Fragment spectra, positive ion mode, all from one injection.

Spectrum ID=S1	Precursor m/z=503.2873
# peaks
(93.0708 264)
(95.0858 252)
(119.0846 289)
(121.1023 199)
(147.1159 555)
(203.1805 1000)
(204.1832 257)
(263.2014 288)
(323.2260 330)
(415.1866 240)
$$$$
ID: Mass differences fit C6H12O6 to 323.2260. Low-mass fragments fit 121.1023 C9H13+, 95.0858 C7H11+, 93.0708 C7H9+. No confident formula. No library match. Retention time: 257 s.

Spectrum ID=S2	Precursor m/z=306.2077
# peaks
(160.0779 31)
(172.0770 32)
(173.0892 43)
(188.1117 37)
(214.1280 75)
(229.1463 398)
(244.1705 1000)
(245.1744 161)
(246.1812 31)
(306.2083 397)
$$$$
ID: Formula candidates: C18H28NO3+ 0.20. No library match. Retention time: 255 s.

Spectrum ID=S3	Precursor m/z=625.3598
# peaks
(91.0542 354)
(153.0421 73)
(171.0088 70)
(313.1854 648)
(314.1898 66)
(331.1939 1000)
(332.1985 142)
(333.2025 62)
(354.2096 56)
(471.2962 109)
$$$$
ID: Tentative composition C34H57O6S2+. Class: Benzene and substituted derivatives. (p = 0.89). Retention time: 222 s.
Assigned peaks: m/z 331.1939 C17H31O4S+; m/z 313.1854 C17H29O3S+; m/z 91.0542 C7H7+

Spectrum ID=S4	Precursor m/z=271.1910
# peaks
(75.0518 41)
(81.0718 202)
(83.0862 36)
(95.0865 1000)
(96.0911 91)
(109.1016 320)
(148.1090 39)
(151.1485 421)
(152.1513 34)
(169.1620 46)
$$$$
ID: Likely formula C15H26O4 ([M+H]+, ion C15H27O4+). (p = 0.86). Retention time: 246 s.
Assigned peaks: m/z 151.1485 C11H19+; m/z 109.1016 C8H13+; m/z 95.0865 C7H11+

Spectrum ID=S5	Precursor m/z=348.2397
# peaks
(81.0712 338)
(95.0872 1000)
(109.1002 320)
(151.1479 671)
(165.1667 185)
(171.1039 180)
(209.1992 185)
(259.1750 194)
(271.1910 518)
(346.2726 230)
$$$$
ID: The ion is C17H34NO6+. This ion alone may not settle the call. Retention time: 245 s.

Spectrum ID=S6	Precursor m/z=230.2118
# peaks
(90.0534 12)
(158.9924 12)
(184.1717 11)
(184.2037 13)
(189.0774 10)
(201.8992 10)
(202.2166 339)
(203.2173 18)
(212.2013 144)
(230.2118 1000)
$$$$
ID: Likely formula C13H27NO2 ([M+H]+, ion C13H28NO2+). A better scan would help confirm this. (p = 0.78). Retention time: 231 s.
Structure candidates for C13H27NO2 [M+H]+, most likely first: CCCCCCCNCCCCCC(=O)O, p=0.13; other, p=0.87
Assigned peaks: m/z 230.2118 precursor; m/z 212.2013 C13H26NO+; m/z 202.2166 C12H28NO+

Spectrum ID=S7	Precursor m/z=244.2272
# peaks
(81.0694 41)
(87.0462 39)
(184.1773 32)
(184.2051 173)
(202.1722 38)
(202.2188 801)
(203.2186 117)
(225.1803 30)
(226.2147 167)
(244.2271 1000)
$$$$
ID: Tentative composition C14H30NO2+. The call may need more than this one scan. Retention time: 238 s.

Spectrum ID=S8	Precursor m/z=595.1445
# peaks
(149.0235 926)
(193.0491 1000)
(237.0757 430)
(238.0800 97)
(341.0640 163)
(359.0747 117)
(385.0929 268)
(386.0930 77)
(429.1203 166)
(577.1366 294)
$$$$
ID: [M+H]+ of C30H26O13; best candidate, uncertain: O=C(O)c1ccc(C(=O)OCCOC(=O)c2ccc(C(=O)OCCOC(=O)c3ccc(C(=O)OCCO)cc3)cc2)cc1. (p = 0.60). Retention time: 230 s.
Structure candidates for C30H26O13 [M+H]+, most likely first: O=C(O)c1ccc(C(=O)OCCOC(=O)c2ccc(C(=O)OCCOC(=O)c3ccc(C(=O)OCCO)cc3)cc2)cc1, p=0.60; other, p=0.40
Assigned peaks: m/z 577.1366 C30H25O12+; m/z 429.1203 C22H21O9+; m/z 385.0929 C20H17O8+; m/z 359.0747 C18H15O8+; m/z 341.0640 C18H13O7+; m/z 237.0757 C12H13O5+; m/z 193.0491 C10H9O4+; m/z 149.0235 C8H5O3+

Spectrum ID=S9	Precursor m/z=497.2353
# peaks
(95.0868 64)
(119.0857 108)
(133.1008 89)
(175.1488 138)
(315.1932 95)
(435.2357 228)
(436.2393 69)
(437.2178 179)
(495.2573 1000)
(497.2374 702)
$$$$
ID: Tentative composition C23H38NaO10+. Retention time: 230 s.

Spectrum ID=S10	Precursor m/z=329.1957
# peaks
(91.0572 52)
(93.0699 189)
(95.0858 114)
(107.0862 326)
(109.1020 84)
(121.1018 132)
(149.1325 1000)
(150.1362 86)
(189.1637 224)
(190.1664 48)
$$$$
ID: Likely formula C17H28O6 ([M+H]+, ion C17H29O6+). (p = 0.86). Retention time: 223 s.
Assigned peaks: m/z 189.1637 C14H21+; m/z 149.1325 C11H17+; m/z 121.1018 C9H13+; m/z 109.1020 C8H13+; m/z 107.0862 C8H11+; m/z 95.0858 C7H11+; m/z 93.0699 C7H9+

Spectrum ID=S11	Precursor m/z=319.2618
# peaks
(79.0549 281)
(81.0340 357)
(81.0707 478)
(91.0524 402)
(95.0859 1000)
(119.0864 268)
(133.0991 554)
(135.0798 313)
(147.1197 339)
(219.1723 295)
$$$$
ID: Tentative composition C21H35O2+. Retention time: 246 s.

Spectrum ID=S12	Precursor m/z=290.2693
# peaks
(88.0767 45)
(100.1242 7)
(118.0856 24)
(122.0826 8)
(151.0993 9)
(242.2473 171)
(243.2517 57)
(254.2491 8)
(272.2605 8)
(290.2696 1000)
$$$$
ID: Likely formula C16H35NO3 ([M+H]+, ion C16H36NO3+). Class: Organonitrogen compounds. (p = 0.81). Retention time: 253 s.
Structure candidates for C16H35NO3 [M+H]+, most likely first: N,N-bis(2-hydroxyethyl)dodecan-1-amine oxide, CCCCCCCCCCCC[N+]([O-])(CCO)CCO, p=0.46; other, p=0.54
Assigned peaks: m/z 290.2696 precursor; m/z 272.2605 C16H34NO2+; m/z 254.2491 C16H32NO+; m/z 242.2473 C15H32NO+; m/z 122.0826 C4H12NO3+; m/z 118.0856 C5H12NO2+; m/z 88.0767 C4H10NO+

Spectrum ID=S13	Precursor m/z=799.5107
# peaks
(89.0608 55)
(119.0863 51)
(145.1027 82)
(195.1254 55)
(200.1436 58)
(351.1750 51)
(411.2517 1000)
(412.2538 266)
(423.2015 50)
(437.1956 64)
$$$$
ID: Likely formula C24H36O4 ([2M+Na]+, ion C48H72NaO8+). This ion alone may not settle the call. (p = 0.78). Retention time: 229 s.
Assigned peaks: m/z 145.1027 C11H13+; m/z 119.0863 C9H11+

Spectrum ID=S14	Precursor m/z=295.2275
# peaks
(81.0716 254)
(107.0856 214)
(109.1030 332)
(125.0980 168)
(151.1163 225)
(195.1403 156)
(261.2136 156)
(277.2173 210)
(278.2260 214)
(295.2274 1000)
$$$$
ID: The ion is C18H31O3+. A better scan would help confirm this. Retention time: 233 s.

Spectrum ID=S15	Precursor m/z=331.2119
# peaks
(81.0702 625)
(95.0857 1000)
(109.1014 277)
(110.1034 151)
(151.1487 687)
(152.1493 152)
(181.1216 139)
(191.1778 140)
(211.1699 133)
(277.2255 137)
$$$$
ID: Tentative composition C17H31O6+. (p = 0.68). Retention time: 246 s.
Assigned peaks: m/z 211.1699 C13H23O2+; m/z 181.1216 C11H17O2+; m/z 151.1487 C11H19+; m/z 109.1014 C8H13+; m/z 95.0857 C7H11+; m/z 81.0702 C6H9+

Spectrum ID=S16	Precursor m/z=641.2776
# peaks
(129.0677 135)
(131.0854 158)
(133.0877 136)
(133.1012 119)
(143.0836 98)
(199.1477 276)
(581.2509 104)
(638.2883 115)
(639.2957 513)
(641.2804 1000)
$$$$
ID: Low-mass fragments fit 133.1012 C10H13+, 131.0854 C10H11+. No confident formula. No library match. Retention time: 223 s.

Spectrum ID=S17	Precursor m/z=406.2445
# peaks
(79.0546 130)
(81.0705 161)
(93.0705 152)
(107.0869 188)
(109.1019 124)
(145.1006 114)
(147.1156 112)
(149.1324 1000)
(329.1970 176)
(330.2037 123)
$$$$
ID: Tentative composition C19H36NO8+. (p = 0.59). Retention time: 225 s.
Assigned peaks: m/z 329.1970 C17H29O6+; m/z 149.1324 C11H17+; m/z 145.1006 C11H13+; m/z 109.1019 C8H13+; m/z 107.0869 C8H11+; m/z 93.0705 C7H9+; m/z 81.0705 C6H9+; m/z 79.0546 C6H7+

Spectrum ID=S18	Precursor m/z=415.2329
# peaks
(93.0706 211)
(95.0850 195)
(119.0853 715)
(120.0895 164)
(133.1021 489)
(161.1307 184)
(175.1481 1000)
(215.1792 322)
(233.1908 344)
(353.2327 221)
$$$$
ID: Tentative composition C21H35O8+. (p = 0.77). Retention time: 237 s.
Assigned peaks: m/z 353.2327 C20H33O5+; m/z 233.1908 C16H25O+; m/z 215.1792 C16H23+; m/z 175.1481 C13H19+; m/z 133.1021 C10H13+; m/z 119.0853 C9H11+; m/z 95.0850 C7H11+; m/z 93.0706 C7H9+

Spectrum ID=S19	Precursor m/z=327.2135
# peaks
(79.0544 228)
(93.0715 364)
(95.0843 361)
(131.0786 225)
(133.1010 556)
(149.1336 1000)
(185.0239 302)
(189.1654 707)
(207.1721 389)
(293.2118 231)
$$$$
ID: Low-mass fragments fit 149.1336 C11H17+, 133.1010 C10H13+, 79.0544 C6H7+. No confident formula. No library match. Retention time: 234 s.

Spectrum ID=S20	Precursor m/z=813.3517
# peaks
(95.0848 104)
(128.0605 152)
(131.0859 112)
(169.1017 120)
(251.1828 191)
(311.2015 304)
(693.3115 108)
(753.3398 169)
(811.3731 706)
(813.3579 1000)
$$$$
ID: Low-mass fragments fit 169.1017 C13H13+, 131.0859 C10H11+. No confident formula. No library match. Retention time: 240 s.

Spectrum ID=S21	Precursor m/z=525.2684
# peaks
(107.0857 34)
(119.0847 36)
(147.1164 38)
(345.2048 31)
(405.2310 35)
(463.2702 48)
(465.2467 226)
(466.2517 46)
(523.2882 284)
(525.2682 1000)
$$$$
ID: Mass differences fit C2H4O2 to 465.2467, C6H12O6 to 345.2048. Low-mass fragments fit 107.0857 C8H11+. No confident formula. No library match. Retention time: 256 s.

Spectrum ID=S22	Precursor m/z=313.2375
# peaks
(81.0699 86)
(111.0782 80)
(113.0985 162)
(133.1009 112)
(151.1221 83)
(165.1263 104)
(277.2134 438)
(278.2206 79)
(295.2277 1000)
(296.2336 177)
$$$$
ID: Likely formula C18H32O4 ([M+H]+, ion C18H33O4+). (p = 0.80). Retention time: 233 s.
Assigned peaks: m/z 295.2277 C18H31O3+; m/z 133.1009 C10H13+; m/z 81.0699 C6H9+

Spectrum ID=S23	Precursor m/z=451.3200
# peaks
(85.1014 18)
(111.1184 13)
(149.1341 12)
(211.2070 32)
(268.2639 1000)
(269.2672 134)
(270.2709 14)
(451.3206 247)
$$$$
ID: Likely formula C22H46N2O5S ([M+H]+, ion C22H47N2O5S+). (p = 0.79). Retention time: 232 s.
Structure candidates for C22H46N2O5S [M+H]+, most likely first: CCCCCCCCCCCCCC(=O)NCCC[N+](C)(C)CC(O)CS(=O)(=O)[O-], p=0.49; other, p=0.51
Assigned peaks: m/z 451.3206 precursor; m/z 268.2639 C17H34NO+

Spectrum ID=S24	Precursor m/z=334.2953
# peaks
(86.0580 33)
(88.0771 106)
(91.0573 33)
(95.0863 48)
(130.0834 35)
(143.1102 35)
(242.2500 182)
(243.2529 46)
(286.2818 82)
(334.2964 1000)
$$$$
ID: Tentative composition C18H40NO4+. Retention time: 251 s.

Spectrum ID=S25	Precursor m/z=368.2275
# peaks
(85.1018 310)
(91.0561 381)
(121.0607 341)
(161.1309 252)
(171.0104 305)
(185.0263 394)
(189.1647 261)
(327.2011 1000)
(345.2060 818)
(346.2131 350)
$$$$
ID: Low-mass fragments fit 85.1018 C6H13+. No confident formula. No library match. Retention time: 239 s.

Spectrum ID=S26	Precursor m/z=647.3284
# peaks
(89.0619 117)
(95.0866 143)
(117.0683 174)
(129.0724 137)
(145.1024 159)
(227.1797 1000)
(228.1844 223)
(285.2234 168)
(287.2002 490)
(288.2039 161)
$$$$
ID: Tentative composition C31H51O14+. This ion alone may not settle the call. (p = 0.70). Retention time: 248 s.
Assigned peaks: m/z 287.2002 C19H27O2+; m/z 285.2234 C20H29O+; m/z 227.1797 C17H23+; m/z 145.1024 C11H13+; m/z 95.0866 C7H11+

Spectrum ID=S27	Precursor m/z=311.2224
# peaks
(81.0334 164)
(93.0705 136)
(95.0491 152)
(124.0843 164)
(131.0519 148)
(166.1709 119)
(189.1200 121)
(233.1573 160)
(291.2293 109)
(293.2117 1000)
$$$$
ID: Likely formula C18H30O4 ([M+H]+, ion C18H31O4+). (p = 0.78). Retention time: 248 s.
Assigned peaks: m/z 293.2117 C18H29O3+; m/z 95.0491 C6H7O+; m/z 93.0705 C7H9+; m/z 81.0334 C5H5O+

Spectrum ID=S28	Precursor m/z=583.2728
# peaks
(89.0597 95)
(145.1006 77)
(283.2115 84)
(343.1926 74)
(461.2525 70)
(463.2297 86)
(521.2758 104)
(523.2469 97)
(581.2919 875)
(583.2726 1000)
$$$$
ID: Low-mass fragments fit 89.0597 C4H9O2+. No confident formula. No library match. Retention time: 237 s.

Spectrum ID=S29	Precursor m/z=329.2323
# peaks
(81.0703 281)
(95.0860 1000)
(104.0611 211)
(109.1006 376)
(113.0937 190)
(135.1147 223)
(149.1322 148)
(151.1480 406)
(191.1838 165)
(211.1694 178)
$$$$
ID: Tentative composition C18H33O5+. (p = 0.55). Retention time: 246 s.
Structure candidates for C18H32O5 [M+H]+, most likely first: CCC1CC(C)(CC(CC)C2OC2CC)OOC1CC(=O)OC, p=0.14; other, p=0.86
Assigned peaks: m/z 211.1694 C13H23O2+; m/z 151.1480 C11H19+; m/z 149.1322 C11H17+; m/z 109.1006 C8H13+; m/z 95.0860 C7H11+; m/z 81.0703 C6H9+

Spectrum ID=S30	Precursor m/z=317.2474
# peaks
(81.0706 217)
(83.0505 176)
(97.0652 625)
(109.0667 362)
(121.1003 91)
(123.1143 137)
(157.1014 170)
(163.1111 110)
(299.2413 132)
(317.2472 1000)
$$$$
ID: The ion is C21H33O2+. Retention time: 238 s.

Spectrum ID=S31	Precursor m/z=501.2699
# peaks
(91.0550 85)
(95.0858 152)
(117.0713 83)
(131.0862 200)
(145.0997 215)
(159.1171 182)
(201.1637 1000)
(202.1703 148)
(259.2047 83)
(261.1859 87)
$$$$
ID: Likely formula C25H40O10 ([M+H]+, ion C25H41O10+). (p = 0.79). Retention time: 242 s.
Assigned peaks: m/z 261.1859 C17H25O2+; m/z 259.2047 C18H27O+; m/z 201.1637 C15H21+; m/z 159.1171 C12H15+; m/z 131.0862 C10H11+; m/z 117.0713 C9H9+; m/z 95.0858 C7H11+; m/z 91.0550 C7H7+

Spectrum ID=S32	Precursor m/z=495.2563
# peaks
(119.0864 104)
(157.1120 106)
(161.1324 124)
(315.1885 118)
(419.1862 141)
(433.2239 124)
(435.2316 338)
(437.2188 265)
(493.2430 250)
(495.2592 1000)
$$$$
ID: Low-mass fragments fit 161.1324 C12H17+, 119.0864 C9H11+. No confident formula. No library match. Retention time: 239 s.

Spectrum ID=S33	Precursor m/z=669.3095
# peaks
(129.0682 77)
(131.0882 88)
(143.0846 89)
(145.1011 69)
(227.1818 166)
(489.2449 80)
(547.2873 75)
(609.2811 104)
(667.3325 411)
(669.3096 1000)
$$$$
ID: Tentative composition C31H50NaO14+. A better scan would help confirm this. Retention time: 252 s.

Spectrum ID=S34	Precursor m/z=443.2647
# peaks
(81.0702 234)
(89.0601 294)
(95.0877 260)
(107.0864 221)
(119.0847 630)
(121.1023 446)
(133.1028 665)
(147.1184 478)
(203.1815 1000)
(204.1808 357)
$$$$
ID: Likely formula C23H38O8 ([M+H]+, ion C23H39O8+). (p = 0.78). Retention time: 257 s.
Structure candidates for C23H38O8 [M+H]+, most likely first: Cochliobolin E, CC(=O)OCC1C2C(COC3OC(CO)C(O)C(O)C3O)=C(C)C1(C)CCC2C(C)C, p=0.19; other, p=0.81
Assigned peaks: m/z 203.1815 C15H23+; m/z 147.1184 C11H15+; m/z 133.1028 C10H13+; m/z 121.1023 C9H13+; m/z 119.0847 C9H11+; m/z 107.0864 C8H11+; m/z 89.0601 C4H9O2+; m/z 81.0702 C6H9+

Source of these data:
Organism: Homo sapiens
Instrument: maXis
Preparation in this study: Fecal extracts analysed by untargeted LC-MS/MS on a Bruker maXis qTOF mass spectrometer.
Study design: Fecal samples from American Gut participants were profiled by untargeted LC-MS/MS to demonstrate feature-based molecular networking. Participants are grouped by how many types of plants they eat per week, and other lifestyle factors are recorded.
Sample metadata: method: maXis qTOF LC-MS/MS; material: feces; plant types per week: fewer than 5
Dataset: Feature-Based Molecular Networking Workshop - American Gut subset with metadata for plant consumption
MassIVE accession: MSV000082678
